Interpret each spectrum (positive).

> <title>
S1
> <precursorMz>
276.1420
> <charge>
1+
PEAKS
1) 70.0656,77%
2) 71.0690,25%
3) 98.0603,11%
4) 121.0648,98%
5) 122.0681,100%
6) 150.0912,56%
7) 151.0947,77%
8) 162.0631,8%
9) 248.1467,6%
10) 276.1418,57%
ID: Ion formula probably C15H19N2O3+. The selected precursor is its M+1 isotope peak. (p = 0.67). Elutes at 2.2 min.

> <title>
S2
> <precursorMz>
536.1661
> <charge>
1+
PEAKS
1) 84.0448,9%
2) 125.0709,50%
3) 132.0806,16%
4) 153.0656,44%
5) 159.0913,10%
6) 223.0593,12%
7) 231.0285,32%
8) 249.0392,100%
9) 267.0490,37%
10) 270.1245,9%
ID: Small ions: 159.0913 C10H11N2+, 153.0656 C7H9N2O2+, 132.0806 C9H10N+, 125.0709 C6H9N2O+, 84.0448 C4H6NO+. Elutes at 4.2 min.

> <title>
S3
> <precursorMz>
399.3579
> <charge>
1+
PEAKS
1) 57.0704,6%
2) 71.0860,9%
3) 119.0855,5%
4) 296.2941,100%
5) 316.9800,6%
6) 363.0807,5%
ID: Likely pendecamaine, CCCCCCCCCCCCCCCC(=O)NCCC[N+](C)(C)CC(=O)[O-] or a close isomer (C23H46N2O3, [M+H]+). Likely class: Carboxylic acids and derivatives. (p = 0.80). Elutes at 5.2 min.
Ranked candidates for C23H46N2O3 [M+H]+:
  pendecamaine, CCCCCCCCCCCCCCCC(=O)NCCC[N+](C)(C)CC(=O)[O-] 0.80
  something else 0.20
Annotated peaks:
  296.2941 C19H38NO+ (C4H9NO2 lost)
  119.0855 C9H11+
  71.0860 C5H11+
  57.0704 C4H9+

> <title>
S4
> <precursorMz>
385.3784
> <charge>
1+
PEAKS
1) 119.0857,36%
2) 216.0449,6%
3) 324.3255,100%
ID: Ion formula probably C23H49N2O2+. (p = 0.74). Elutes at 5.3 min.
Ranked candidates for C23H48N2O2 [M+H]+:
  N,N-dimethyl-3-(octadecanoylamino)propan-1-amine oxide, CCCCCCCCCCCCCCCCCC(=O)NCCC[N+](C)(C)[O-] 0.27
  N-[2-(2-hydroxyethylamino)ethyl]nonadecanamide, CCCCCCCCCCCCCCCCCCC(=O)NCCNCCO 0.03
  something else 0.70
Annotated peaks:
  324.3255 C21H42NO+ (C2H7NO lost)
  119.0857 C9H11+

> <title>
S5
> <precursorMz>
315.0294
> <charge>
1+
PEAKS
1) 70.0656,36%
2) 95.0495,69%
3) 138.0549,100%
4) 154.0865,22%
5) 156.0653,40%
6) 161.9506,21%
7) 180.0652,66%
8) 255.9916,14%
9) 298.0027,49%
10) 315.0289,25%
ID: Ion C13H13Cl2N2O3+, likely [M+H]+ of C13H12Cl2N2O3; structure open. (p = 0.75). Elutes at 2.7 min.
Annotated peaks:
  315.0289 precursor
  298.0027 C13H10Cl2NO3+ (NH3 lost)
  180.0652 C9H10NO3+ (C4H3Cl2N lost)
  161.9506 C5H2Cl2NO+ (C8H11NO2 lost)
  156.0653 C7H10NO3+ (C6H3Cl2N lost)
  154.0865 C8H12NO2+ (C5HCl2NO lost)
  138.0549 C7H8NO2+ (C6H5Cl2NO lost)
  95.0495 C6H7O+
  70.0656 C4H8N+

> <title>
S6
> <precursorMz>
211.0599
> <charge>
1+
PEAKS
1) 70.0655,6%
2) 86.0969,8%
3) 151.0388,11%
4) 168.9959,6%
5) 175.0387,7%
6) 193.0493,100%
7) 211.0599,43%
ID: [M+H]+ of C10H10O5, probably 2,4-diacetylphloroglucinol, CC(=O)c1c(O)cc(O)c(C(C)=O)c1O. Likely class: Organooxygen compounds. (p = 0.76). Elutes at 5.4 min.
Ranked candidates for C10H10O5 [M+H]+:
  2,4-diacetylphloroglucinol, CC(=O)c1c(O)cc(O)c(C(C)=O)c1O 0.76
  something else 0.24
Annotated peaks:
  211.0599 precursor
  193.0493 C10H9O4+ (H2O lost)
  175.0387 C10H7O3+ (2 H2O lost)
  151.0388 C8H7O3+ (C2H4O2 lost)

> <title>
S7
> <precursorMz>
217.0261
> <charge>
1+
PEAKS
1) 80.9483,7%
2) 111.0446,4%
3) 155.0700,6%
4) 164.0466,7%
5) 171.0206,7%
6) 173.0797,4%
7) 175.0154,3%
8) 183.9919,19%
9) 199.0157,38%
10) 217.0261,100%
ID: Ion C9H10ClO4+, likely [M+H]+ of C9H9ClO4; structure open. (p = 0.79). Elutes at 3.7 min.
Ranked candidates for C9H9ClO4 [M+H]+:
  5-chloro-3-hydroxy-2-methoxy-6-methylbenzoic acid, COc1c(O)cc(Cl)c(C)c1C(=O)O 0.09
  COc1cc(O)c(C(C)=O)c(O)c1Cl (in silico) 0.07
  3-chloro-2,6-dimethoxybenzoic acid, COc1ccc(Cl)c(OC)c1C(=O)O 0.07
  something else 0.77
Annotated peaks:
  217.0261 precursor
  199.0157 C9H8ClO3+ (H2O lost)
  183.9919 C8H5ClO3+•
  175.0154 C7H8ClO3+ (C2H2O lost)
  171.0206 C8H8ClO2+ (CH2O2 lost)
  164.0466 C9H8O3+•
  111.0446 C6H7O2+ (C3H3ClO2 lost)

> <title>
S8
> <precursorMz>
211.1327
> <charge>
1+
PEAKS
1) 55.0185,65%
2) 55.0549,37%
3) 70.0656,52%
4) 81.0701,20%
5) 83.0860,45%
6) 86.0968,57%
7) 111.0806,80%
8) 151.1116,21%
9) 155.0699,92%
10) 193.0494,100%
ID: Precursor loses C4H8 to 155.0699, C2H4O2 to 151.1116. Small ions: 151.1116 C10H15O+, 111.0806 C7H11O+, 86.0968 C5H12N+, 83.0860 C6H11+, 81.0701 C6H9+. Commonly read as 86.0968 (leucine or isoleucine immonium), though other structures fit. Elutes at 3.9 min.

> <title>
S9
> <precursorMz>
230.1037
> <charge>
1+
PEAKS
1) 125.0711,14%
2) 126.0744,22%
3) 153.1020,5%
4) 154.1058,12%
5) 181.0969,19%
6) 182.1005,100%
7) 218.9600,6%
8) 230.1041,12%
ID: Composition C10H17N2O2S+; not identified further. The selected precursor is its M+1 isotope peak. Elutes at 0.7 min.

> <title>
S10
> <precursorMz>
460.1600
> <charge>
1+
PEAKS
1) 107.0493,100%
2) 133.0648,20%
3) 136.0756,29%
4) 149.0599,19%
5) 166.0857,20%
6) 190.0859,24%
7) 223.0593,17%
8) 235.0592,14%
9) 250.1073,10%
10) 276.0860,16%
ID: Small ions: 136.0756 C8H10NO+, 107.0493 C7H7O+. Commonly read as 136.0756 (tyrosine immonium), though other structures fit. Elutes at 3.1 min.

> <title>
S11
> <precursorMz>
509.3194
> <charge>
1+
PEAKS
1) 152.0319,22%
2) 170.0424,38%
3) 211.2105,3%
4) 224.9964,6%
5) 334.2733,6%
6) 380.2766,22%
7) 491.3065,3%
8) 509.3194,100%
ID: Ion C25H46N2NaO7+, likely [M+Na]+ of C25H46N2O7; structure open. Likely class: Carboxylic acids and derivatives. (p = 0.74). Elutes at 5.3 min.
Annotated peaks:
  509.3194 precursor
  380.2766 C20H39NNaO4+ (C5H7NO3 lost)
  334.2733 C21H36NO2+ (C4H10NNaO5 lost)
  170.0424 C5H9NNaO4+
  152.0319 C5H7NNaO3+

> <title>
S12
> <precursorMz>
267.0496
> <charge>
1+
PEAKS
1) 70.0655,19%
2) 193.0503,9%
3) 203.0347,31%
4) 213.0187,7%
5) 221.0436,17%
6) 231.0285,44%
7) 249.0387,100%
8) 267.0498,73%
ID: Precursor loses H2O to 249.0387, 2 H2O to 231.0285, CH2O2 to 221.0436, CH2O2 + H2O to 203.0347. Elutes at 3.0 min.

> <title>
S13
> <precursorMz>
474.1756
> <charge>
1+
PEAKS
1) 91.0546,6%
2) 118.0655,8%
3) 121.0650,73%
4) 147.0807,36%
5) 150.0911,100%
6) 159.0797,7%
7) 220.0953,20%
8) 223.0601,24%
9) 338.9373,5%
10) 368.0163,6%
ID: Small ions: 150.0911 C9H12NO+, 121.0650 C8H9O+, 118.0655 C8H8N+, 91.0546 C7H7+. Elutes at 3.5 min.

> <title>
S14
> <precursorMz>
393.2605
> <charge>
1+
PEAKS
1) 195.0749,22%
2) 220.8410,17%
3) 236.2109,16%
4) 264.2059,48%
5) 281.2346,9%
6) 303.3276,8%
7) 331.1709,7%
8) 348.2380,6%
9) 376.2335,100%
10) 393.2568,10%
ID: Precursor loses NH3 to 376.2335. Elutes at 3.5 min.

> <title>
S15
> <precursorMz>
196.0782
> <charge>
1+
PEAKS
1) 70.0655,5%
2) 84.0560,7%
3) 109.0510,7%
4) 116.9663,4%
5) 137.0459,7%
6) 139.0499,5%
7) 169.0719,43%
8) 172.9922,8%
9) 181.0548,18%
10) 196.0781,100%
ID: Small ions: 70.0655 C4H8N+. Elutes at 0.4 min.

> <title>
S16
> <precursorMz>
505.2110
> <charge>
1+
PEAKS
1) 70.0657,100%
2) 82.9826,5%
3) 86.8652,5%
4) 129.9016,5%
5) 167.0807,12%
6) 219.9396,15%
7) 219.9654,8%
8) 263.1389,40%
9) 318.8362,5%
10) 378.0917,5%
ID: Small ions: 70.0657 C4H8N+. Commonly read as 70.0657 (proline immonium), though other structures fit. Elutes at 2.8 min.

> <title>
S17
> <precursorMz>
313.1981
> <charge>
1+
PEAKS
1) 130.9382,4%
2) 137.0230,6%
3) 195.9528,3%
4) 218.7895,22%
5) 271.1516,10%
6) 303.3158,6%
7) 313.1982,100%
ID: Precursor loses C3H6 to 271.1516. Elutes at 3.4 min.

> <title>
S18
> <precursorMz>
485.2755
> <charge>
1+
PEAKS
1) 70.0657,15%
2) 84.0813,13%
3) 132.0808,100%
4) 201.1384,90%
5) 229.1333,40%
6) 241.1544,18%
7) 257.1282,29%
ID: Ion C26H37N4O5+, likely [M+H]+ of C26H36N4O5; structure open. Likely class: Carboxylic acids and derivatives. (p = 0.86). Elutes at 2.5 min.
Annotated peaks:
  257.1282 C15H17N2O2+
  241.1544 C12H21N2O3+
  229.1333 C14H17N2O+
  201.1384 C13H17N2+
  132.0808 C9H10N+
  84.0813 C5H10N+
  70.0657 C4H8N+

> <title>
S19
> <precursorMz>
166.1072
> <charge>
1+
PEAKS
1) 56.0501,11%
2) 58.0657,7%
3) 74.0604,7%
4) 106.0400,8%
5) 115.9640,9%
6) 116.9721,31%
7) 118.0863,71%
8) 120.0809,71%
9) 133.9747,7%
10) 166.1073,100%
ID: Ion C6H16NO4+, likely [M+H]+ of C6H15NO4; structure open. Elutes at 0.3 min.

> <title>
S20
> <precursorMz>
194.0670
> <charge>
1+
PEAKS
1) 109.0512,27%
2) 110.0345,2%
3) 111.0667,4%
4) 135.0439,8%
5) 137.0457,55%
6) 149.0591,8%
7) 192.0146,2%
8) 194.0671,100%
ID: Tentatively Toxoflavin, Cn1ncnc2c(=O)n(C)c(=O)nc1-2 (C7H7N5O2, [M+H]+). Likely class: Diazines. (p = 0.55). Elutes at 3.0 min.
Ranked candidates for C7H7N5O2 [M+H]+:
  Toxoflavin, Cn1ncnc2c(=O)n(C)c(=O)nc1-2 0.55
  Fervenulin, Cn1c(=O)c2ncnnc2n(C)c1=O 0.14
  3,6-dimethyl-4aH-pyrimido[5,4-e][1,2,4]triazine-5,7-dione, CC1=NC2C(=O)N(C)C(=O)N=C2N=N1 0.06
  CN1C(=O)C(=N)C(=NC#N)N(C)C1=O 0.03
  something else 0.22
Annotated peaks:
  194.0671 precursor
  137.0457 C5H5N4O+ (C2H3NO lost)
  111.0667 C4H7N4+ (C3HNO2 lost)
  110.0345 C4H4N3O+ (C3H4N2O lost)
  109.0512 C4H5N4+ (C3H3NO2 lost)

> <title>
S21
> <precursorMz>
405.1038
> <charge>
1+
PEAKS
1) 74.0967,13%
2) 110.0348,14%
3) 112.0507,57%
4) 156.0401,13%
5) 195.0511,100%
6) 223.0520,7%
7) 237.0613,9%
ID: Tentative formulas, best first: C17H17N4O8+ (score 0.72, explains 79%). If right, neutral C17H16N4O8, [M+H]+. Under C17H17N4O8+: fragments: 195.0511 C7H7N4O3+, 156.0401 C5H6N3O3+, 112.0507 C4H6N3O+, 110.0348 C4H4N3O+. Elutes at 3.7 min.

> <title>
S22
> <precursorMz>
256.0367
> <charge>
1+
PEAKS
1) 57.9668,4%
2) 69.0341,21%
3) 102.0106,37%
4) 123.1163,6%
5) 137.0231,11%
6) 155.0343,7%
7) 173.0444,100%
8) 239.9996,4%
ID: Tentative formulas, best first: C10H11NO5P+ (score 0.80, explains 66%). If right, neutral C10H10NO5P, [M+H]+. Small ions: 155.0343 C7H7O4+, 137.0231 C7H5O3+. Elutes at 2.5 min.

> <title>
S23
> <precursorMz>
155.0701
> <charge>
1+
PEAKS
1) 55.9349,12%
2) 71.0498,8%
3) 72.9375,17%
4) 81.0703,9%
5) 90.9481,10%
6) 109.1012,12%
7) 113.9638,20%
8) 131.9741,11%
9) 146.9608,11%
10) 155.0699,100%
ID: Precursor loses C2H2O3 to 81.0703. Small ions: 81.0703 C6H9+. Elutes at 2.3 min.

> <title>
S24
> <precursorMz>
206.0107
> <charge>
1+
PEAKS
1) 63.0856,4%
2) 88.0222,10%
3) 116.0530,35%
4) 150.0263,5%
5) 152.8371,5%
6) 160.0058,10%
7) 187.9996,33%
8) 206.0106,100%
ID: Precursor loses H2O to 187.9996, CH2O2 to 160.0058. Elutes at 2.9 min.

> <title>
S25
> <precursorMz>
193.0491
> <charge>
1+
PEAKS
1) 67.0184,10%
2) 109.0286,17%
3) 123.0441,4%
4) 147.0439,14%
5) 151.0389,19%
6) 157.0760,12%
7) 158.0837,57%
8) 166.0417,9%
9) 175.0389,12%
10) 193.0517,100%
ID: Precursor loses H2O to 175.0389, C2H2O to 151.0389, CH2O2 to 147.0439. Small ions: 123.0441 C7H7O2+, 109.0286 C6H5O2+. Elutes at 4.1 min.

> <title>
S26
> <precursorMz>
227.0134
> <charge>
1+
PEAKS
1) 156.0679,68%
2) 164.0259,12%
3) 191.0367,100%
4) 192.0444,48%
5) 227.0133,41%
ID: Tentatively aminopyrrolnitrin, Nc1c(Cl)cccc1-c1c[nH]cc1Cl (C10H8Cl2N2, [M+H]+). (p = 0.68). Elutes at 4.6 min.
Ranked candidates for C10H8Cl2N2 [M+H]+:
  aminopyrrolnitrin, Nc1c(Cl)cccc1-c1c[nH]cc1Cl 0.68
  something else 0.32
Annotated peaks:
  227.0133 precursor
  192.0444 C10H9ClN2+•
  191.0367 C10H8ClN2+ (HCl lost)
  164.0259 C9H7ClN+ (CH2ClN lost)

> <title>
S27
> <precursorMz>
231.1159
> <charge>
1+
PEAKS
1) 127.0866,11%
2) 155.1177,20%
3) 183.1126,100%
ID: Likely 3-(2-methylsulfanylethyl)-6-propan-2-ylpiperazine-2,5-dione, CSCCC1NC(=O)C(C(C)C)NC1=O or a close isomer (C10H18N2O2S, [M+H]+). Likely class: Carboximidic acids and derivatives. (p = 0.73). Elutes at 1.7 min.
Ranked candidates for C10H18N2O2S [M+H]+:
  3-(2-methylsulfanylethyl)-6-propan-2-ylpiperazine-2,5-dione, CSCCC1NC(=O)C(C(C)C)NC1=O 0.73
  something else 0.27
Annotated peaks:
  183.1126 C9H15N2O2+ (CH4S lost)
  155.1177 C8H15N2O+ (C2H4OS lost)
  127.0866 C6H11N2O+ (C4H8OS lost)

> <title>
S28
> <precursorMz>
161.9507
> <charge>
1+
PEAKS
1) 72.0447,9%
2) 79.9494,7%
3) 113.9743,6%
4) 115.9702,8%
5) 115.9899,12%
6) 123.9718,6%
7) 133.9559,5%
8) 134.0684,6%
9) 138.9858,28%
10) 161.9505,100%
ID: Reads as inorganic or metal-containing ion. (p = 0.65). Elutes at 2.8 min.

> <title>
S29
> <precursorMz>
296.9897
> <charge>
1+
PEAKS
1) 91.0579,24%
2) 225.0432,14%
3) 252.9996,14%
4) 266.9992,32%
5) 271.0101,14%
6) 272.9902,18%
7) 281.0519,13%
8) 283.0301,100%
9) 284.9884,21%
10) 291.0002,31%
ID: Precursor loses CO2 to 252.9996. Elutes at 0.3 min.

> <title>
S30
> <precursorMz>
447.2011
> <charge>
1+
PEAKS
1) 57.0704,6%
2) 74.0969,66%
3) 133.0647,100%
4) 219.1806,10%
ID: Ion formula probably C24H31O8+. (p = 0.52). Elutes at 4.1 min.
Annotated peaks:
  133.0647 C9H9O+
  57.0704 C4H9+

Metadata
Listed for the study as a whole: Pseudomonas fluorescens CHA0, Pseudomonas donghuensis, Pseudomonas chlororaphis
MS platform: Q Exactive HF
Preparation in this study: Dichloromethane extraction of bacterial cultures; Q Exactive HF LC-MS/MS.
This injection: extract: dichloromethane
Data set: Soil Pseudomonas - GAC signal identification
